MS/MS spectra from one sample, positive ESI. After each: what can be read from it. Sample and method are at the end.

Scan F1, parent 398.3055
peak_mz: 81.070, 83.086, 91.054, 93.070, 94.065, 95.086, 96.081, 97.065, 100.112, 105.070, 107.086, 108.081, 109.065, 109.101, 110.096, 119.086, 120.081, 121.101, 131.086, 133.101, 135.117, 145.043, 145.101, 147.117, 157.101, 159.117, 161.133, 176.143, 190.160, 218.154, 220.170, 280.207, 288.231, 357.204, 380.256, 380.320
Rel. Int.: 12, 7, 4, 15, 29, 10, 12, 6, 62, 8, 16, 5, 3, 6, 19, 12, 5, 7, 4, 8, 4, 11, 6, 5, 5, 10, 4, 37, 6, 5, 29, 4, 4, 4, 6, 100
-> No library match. Formula: undetermined. Fragments with one fitting formula: 119.086 C9H11+, 110.096 C7H12N+, 107.086 C8H11+, 100.112 C6H14N+, 96.081 C6H10N+, 94.065 C6H8N+, 93.070 C7H9+, 81.070 C6H9+. Eluted at 619 s.

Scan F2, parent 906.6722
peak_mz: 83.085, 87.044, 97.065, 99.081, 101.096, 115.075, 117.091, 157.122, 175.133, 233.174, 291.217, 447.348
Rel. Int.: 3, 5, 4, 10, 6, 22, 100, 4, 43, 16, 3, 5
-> [M+NH4]+ of C45H92O16, probably CC(O)COC(C)COC(C)COC(C)COC(C)COC(C)COC(C)COC(C)COC(C)COC(C)COC(C)COC(C)COC(C)COC(C)COC(C)CO. Estimated probability 0.77. Eluted at 620 s.
Chance of each structure for C45H92O16 [M+NH4]+: CC(O)COC(C)COC(C)COC(C)COC(C)COC(C)COC(C)COC(C)COC(C)COC(C)COC(C)COC(C)COC(C)COC(C)COC(C)CO: 0.77; other: 0.23

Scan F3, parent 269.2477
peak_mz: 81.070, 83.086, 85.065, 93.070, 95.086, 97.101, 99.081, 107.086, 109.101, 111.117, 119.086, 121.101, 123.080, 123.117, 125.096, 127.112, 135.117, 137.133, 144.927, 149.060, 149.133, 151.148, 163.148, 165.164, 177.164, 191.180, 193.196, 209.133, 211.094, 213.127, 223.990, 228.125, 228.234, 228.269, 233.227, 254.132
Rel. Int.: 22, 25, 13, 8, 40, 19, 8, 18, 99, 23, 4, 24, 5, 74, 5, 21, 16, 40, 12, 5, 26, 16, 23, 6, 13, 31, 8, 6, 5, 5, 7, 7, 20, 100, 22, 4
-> C17H33O2+; most likely C17H32O2 as [M+H]+. No structure assigned. Estimated probability 0.75. Eluted at 623 s.

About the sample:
Source given for the study: environmental samples
Mass spectrometer: Q Exactive
Extract: solid phase extraction (PPL), methanol
Material: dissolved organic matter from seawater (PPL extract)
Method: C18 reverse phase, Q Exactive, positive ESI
Data set: Lab ETNP 2017 and 2018
